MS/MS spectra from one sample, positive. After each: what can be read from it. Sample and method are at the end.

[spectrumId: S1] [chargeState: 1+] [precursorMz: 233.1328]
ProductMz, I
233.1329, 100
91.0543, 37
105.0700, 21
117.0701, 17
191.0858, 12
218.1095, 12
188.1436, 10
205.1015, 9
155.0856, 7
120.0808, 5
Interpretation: Neutral losses: C2H4 to 205.1015, C3H6 to 191.0858, C6H6 to 155.0856. By mass alone: 155.0856 C12H11+. Retention time: 7.7 min.

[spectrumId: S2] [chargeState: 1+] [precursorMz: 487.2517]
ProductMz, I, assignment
70.0655, 100, C4H8N+
229.1548, 83, C11H21N2O3+
116.0708, 16, C5H10NO2+
215.1395, 14, C10H19N2O3+
86.0966, 11, C5H12N+
231.1132, 7, C13H15N2O2+
120.0808, 7, C8H10N+
273.1604, 6, C16H21N2O2+
132.0808, 5, C9H10N+
245.1650, 4, C15H21N2O+
Interpretation: Ion formula probably C20H35N6O8+. This spectrum alone may not be enough to confirm it. Confidence 0.62. Retention time: 7.7 min.
Ranked candidates for C20H34N6O8 [M+H]+: CC(NC(=O)C(N)CC(=O)O)C(=O)NCC(=O)N1CCCC1C(=O)NC(CCCCN)C(=O)O (in silico) (12%) | something else (88%)

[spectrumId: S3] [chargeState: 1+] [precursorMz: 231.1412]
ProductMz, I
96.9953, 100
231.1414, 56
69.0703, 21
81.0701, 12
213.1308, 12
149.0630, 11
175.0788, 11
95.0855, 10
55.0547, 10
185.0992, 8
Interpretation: Ion formula probably C12H23O2S+. This spectrum alone may not be enough to confirm it. Retention time: 7.8 min.

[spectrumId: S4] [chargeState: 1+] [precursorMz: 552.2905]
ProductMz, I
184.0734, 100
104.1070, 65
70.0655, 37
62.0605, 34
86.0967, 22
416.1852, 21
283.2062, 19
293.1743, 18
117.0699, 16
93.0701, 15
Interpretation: By mass alone: 117.0699 C9H9+, 104.1070 C5H14NO+, 93.0701 C7H9+, 86.0967 C5H12N+, 70.0655 C4H8N+, 62.0605 C2H8NO+. Retention time: 8.0 min.

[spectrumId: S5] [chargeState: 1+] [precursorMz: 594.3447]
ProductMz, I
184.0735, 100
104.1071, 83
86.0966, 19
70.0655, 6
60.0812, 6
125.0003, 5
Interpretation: By mass alone: 104.1071 C5H14NO+, 86.0966 C5H12N+, 70.0655 C4H8N+, 60.0812 C3H10N+. Retention time: 8.0 min.

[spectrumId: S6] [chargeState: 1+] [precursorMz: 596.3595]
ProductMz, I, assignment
184.0735, 100, C5H15NO4P+
104.1071, 98, C5H14NO+
86.0965, 29, C5H12N+
60.0813, 7, C3H10N+
70.0654, 6, C4H8N+
124.9998, 4, C2H6O4P+
Interpretation: Likely the lipid PC 20:1;O2 (C28H54NO10P, [M+H]+). Confidence 0.81. Retention time: 8.2 min.

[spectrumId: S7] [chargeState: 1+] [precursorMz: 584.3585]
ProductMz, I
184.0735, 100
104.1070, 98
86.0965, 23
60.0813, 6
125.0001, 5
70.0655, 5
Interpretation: By mass alone: 104.1070 C5H14NO+, 86.0965 C5H12N+, 60.0813 C3H10N+. Formula candidates: C27H55NO10P+ (91% of fragment height). Retention time: 8.4 min.

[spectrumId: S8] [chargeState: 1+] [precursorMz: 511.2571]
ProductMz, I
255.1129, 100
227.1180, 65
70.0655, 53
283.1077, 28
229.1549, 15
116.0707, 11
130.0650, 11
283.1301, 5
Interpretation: By mass alone: 130.0650 C9H8N+, 116.0707 C5H10NO2+, 70.0655 C4H8N+. Retention time: 8.5 min.

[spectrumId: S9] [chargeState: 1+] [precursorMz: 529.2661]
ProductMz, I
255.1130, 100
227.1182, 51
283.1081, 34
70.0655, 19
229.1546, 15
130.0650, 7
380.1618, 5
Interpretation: By mass alone: 130.0650 C9H8N+, 70.0655 C4H8N+. Formula candidates: C27H37N4O7+ (87% of fragment height). Retention time: 8.5 min.

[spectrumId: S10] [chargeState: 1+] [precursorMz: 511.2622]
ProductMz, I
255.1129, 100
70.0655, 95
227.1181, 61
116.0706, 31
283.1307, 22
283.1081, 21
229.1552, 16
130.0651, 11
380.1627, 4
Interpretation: By mass alone: 130.0651 C9H8N+, 116.0706 C5H10NO2+, 70.0655 C4H8N+. Retention time: 8.6 min.

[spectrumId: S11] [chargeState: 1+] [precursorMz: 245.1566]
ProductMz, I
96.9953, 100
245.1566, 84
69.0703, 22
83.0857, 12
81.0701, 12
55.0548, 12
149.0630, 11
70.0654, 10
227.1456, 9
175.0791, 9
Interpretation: By mass alone: 83.0857 C6H11+, 81.0701 C6H9+, 69.0703 C5H9+, 55.0548 C4H7+. Retention time: 8.6 min.

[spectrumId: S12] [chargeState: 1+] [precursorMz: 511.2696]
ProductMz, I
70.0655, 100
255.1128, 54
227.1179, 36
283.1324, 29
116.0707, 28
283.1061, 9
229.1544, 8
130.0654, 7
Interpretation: By mass alone: 130.0654 C9H8N+, 116.0707 C5H10NO2+, 70.0655 C4H8N+. Retention time: 8.6 min.

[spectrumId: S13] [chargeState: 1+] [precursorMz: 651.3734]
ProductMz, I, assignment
244.1295, 100, C10H18N3O4+
70.0655, 82, C4H8N+
147.0764, 33, C5H11N2O3+
309.1805, 14, C16H25N2O4+
227.1021, 7, C10H15N2O4+
130.0500, 6, C5H8NO3+
84.0447, 5, C4H6NO+
86.0966, 4, C5H12N+
Interpretation: Ion formula probably C31H51N6O9+. Confidence 0.77. Retention time: 8.6 min.

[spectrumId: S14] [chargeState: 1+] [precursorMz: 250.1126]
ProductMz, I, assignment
182.0497, 100, C6H8N5S+
250.1124, 71, C11H16N5S+ precursor
69.0703, 12, C5H9+
194.0495, 12, C7H8N5S+
Interpretation: [M+H]+ of C11H15N5S; best candidate, uncertain: N-(3-methylbut-2-enyl)-2-methylsulfanyl-7H-purin-6-amine, CSc1nc(NCC=C(C)C)c2[nH]cnc2n1. Confidence 0.62. Retention time: 8.8 min.
Ranked candidates for C11H15N5S [M+H]+: N-(3-methylbut-2-enyl)-2-methylsulfanyl-7H-purin-6-amine, CSc1nc(NCC=C(C)C)c2[nH]cnc2n1 (62%) | something else (38%)

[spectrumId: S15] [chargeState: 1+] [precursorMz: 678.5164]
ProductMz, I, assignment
173.1175, 100, C9H17O3+
155.1068, 70, C9H15O2+
195.1382, 47, C12H19O2+
295.2272, 38, C18H31O3+
277.2169, 33, C18H29O2+
213.1487, 30, C12H21O3+
109.1013, 18, C8H13+
189.1120, 15, C9H17O4+
149.1326, 13, C11H17+
81.0701, 13, C6H9+
Interpretation: Ion C36H72NO10+, likely [M+NH4]+ of C36H68O10; structure open. Confidence 0.73. Retention time: 9.1 min.

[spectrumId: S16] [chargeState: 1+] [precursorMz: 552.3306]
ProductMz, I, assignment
184.0735, 100, C5H15NO4P+
104.1071, 91, C5H14NO+
86.0966, 21, C5H12N+
124.9998, 7, C2H6O4P+
60.0812, 6, C3H10N+
Interpretation: Tentatively the lipid LPC 18:2;O2 (C26H50NO9P, [M+H]+). Confidence 0.91. Retention time: 9.3 min.

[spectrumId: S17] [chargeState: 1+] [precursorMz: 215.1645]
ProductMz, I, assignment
137.1326, 100, C10H17+
81.0701, 99, C6H9+
95.0856, 99, C7H11+
155.1431, 57, C10H19O+
67.0546, 18, C5H7+
161.1326, 11, C12H17+
69.0703, 11, C5H9+
132.9584, 10, 
191.9716, 8, 
83.0857, 7, C6H11+
Interpretation: Ion C12H23O3+, likely [M+H]+ of C12H22O3; structure open. Confidence 0.96. Retention time: 9.3 min.

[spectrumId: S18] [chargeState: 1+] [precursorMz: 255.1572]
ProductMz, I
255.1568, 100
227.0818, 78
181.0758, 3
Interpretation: Ion formula probably C12H24NaO4+. Retention time: 9.3 min.

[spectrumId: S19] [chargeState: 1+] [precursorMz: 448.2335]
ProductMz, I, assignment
119.0856, 100, C9H11+
135.0805, 66, C9H11O+
151.0755, 26, C9H11O2+
107.0856, 25, C8H11+
69.0340, 12, C4H5O+
133.0648, 8, C9H9O+
129.0546, 6, C6H9O3+
111.0441, 5, C6H7O2+
147.0650, 5, C6H11O4+
Interpretation: Ion C24H34NO7+, likely [M+NH4]+ of C24H30O7; structure open. Confidence 0.77. Retention time: 9.3 min.

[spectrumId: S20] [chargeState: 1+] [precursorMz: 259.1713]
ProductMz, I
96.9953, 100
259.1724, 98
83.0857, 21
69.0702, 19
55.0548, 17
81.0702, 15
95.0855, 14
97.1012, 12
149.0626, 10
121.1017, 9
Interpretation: By mass alone: 121.1017 C9H13+, 97.1012 C7H13+, 95.0855 C7H11+, 83.0857 C6H11+, 81.0702 C6H9+, 69.0702 C5H9+, 55.0548 C4H7+. Retention time: 9.3 min.

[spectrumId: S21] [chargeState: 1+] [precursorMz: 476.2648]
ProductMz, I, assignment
119.0856, 100, C9H11+
135.0806, 55, C9H11O+
117.0700, 36, C9H9+
133.0649, 16, C9H9O+
151.0757, 15, C9H11O2+
267.1383, 9, C18H19O2+
69.0338, 8, C4H5O+
107.0855, 8, C8H11+
129.0545, 8, C6H9O3+
251.1427, 8, C18H19O+
Interpretation: Ion formula probably C26H38NO7+. Confidence 0.61. Retention time: 9.5 min.

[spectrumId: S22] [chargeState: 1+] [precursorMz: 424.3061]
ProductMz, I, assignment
353.2480, 100, C24H33O2+
335.2375, 46, C24H31O+
271.1697, 33, 
371.2591, 30, C24H35O3+
389.2689, 27, C24H37O4+
317.2271, 23, 
235.1476, 19, 
245.1544, 18, 
253.1606, 16, 
297.1854, 12, 
Interpretation: [M+NH4]+ of C24H38O5; best candidate, uncertain: 7-Ketodeoxycholic acid, CC(CCC(=O)O)C1CCC2C3C(=O)CC4CC(O)CCC4(C)C3CC(O)C12C. Class: Steroids and steroid derivatives. Confidence 0.65. Retention time: 9.6 min.
Ranked candidates for C24H38O5 [M+NH4]+: 7-Ketodeoxycholic acid, CC(CCC(=O)O)C1CCC2C3C(=O)CC4CC(O)CCC4(C)C3CC(O)C12C (65%) | something else (35%)

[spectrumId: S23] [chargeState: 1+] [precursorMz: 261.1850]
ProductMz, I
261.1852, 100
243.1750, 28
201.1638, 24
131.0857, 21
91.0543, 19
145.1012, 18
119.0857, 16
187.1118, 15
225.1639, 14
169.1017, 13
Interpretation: Neutral losses: H2O to 243.1750, 2 H2O to 225.1639, C2H4O2 to 201.1638. By mass alone: 145.1012 C11H13+, 131.0857 C10H11+, 119.0857 C9H11+, 91.0543 C7H7+. Retention time: 9.6 min.

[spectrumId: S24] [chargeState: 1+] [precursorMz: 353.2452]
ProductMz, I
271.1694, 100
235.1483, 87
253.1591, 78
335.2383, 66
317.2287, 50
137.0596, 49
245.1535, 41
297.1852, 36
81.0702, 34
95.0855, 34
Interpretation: Formula candidates: C19H33N2O4+ (83% of fragment height). If right, neutral C19H32N2O4, [M+H]+. Assuming C19H33N2O4+: fragments: 271.1694 C18H23O2+, 253.1591 C18H21O+, 245.1535 C16H21O2+, 235.1483 C18H19+, 137.0596 C8H9O2+, 95.0855 C7H11+, 81.0702 C6H9+. Retention time: 9.7 min.

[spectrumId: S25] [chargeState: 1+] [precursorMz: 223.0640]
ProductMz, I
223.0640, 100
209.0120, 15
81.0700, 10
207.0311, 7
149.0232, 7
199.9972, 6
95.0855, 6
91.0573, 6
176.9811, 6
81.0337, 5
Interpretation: By mass alone: 95.0855 C7H11+, 81.0700 C6H9+, 81.0337 C5H5O+. Retention time: 9.7 min.

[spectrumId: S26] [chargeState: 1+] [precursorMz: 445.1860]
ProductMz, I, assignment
119.0856, 100, C9H11+
149.0600, 21, C9H9O2+
69.0339, 12, C4H5O+
135.0806, 8, C9H11O+
165.0548, 7, C9H9O3+
133.0650, 6, C9H9O+
147.0653, 6, C6H11O4+
131.0492, 6, C9H7O+
129.0547, 5, C6H9O3+
147.0442, 4, C9H7O2+
Interpretation: Ion C24H29O8+, likely [M+H]+ of C24H28O8; structure open. Confidence 0.75. Retention time: 9.8 min.

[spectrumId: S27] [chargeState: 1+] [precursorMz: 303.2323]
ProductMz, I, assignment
303.2316, 100, C20H31O2+ precursor
144.0442, 26, 
285.2212, 20, C20H29O+
133.1012, 20, C10H13+
95.0857, 20, C7H11+
131.0858, 19, C10H11+
91.0543, 19, C7H7+
105.0699, 17, C8H9+
119.0856, 17, C9H11+
161.1327, 16, C12H17+
Interpretation: Composition C20H31O2+; not identified further. Confidence 1.00. Retention time: 10.0 min.

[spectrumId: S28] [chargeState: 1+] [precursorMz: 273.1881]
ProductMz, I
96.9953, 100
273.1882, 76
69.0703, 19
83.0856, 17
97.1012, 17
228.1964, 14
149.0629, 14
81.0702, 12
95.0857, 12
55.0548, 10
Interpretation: By mass alone: 97.1012 C7H13+, 95.0857 C7H11+, 83.0856 C6H11+, 81.0702 C6H9+, 69.0703 C5H9+, 55.0548 C4H7+. Retention time: 10.0 min.

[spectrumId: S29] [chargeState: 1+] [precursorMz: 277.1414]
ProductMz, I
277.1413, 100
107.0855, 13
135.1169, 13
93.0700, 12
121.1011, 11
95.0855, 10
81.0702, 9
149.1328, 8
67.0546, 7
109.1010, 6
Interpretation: By mass alone: 149.1328 C11H17+, 135.1169 C10H15+, 121.1011 C9H13+, 109.1010 C8H13+, 107.0855 C8H11+, 95.0855 C7H11+, 93.0700 C7H9+, 81.0702 C6H9+, 67.0546 C5H7+. Retention time: 10.1 min.

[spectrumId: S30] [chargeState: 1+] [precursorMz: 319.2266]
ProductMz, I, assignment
278.1447, 100, 
301.2161, 64, C20H29O2+
319.2271, 51, C20H31O3+ precursor
81.0701, 34, C6H9+
283.2052, 32, C20H27O+
95.0857, 26, C7H11+
107.0856, 25, C8H11+
277.1421, 22, 
117.0699, 21, C9H9+
145.1012, 21, C11H13+
Interpretation: Composition C20H31O3+; not identified further. Confidence 1.00. Retention time: 10.1 min.
Ranked candidates for C20H32O4 [M+H-H2O]+: 11-deoxy Prostaglandin E2, CCCCCC(O)C=CC1CCC(=O)C1CC=CCCCC(=O)O (20%) | CCCCCCC(O)C=CC1CCC(=O)C1CC=CCCC(=O)O (6%) | something else (74%)

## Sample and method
Source given for the study: 818|Bacteroides thetaiotaomicron
Acquired on: Q Exactive
Preparation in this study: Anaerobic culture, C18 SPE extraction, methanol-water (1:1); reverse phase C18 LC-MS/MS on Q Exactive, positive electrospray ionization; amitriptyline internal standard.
Run details: medium: PSB; time: 72 h; treatment: Beef extract; method: C18 reverse phase, positive mode, Q Exactive; extract: C18 SPE, methanol-water (1:1)
Dataset: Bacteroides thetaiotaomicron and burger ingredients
